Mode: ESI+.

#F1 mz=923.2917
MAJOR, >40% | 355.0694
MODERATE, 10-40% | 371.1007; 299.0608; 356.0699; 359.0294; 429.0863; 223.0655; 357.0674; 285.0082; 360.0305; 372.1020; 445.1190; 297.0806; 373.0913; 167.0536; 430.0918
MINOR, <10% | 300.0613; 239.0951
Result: Reads as siloxane background ion. RT = 10.3 min

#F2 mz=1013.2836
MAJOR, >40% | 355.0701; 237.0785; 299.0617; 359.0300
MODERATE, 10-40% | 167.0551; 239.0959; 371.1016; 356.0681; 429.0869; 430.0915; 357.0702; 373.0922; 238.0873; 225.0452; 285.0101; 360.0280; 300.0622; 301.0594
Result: Reads as siloxane background ion. RT = 10.3 min

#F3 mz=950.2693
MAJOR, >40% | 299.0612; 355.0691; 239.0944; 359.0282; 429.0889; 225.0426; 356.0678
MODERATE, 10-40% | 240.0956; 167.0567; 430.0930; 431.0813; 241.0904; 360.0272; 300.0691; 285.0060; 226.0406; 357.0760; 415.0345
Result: Reads as siloxane background ion. RT = 11.3 min

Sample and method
Mass spectrometer: maXis
Run type: blank
Method: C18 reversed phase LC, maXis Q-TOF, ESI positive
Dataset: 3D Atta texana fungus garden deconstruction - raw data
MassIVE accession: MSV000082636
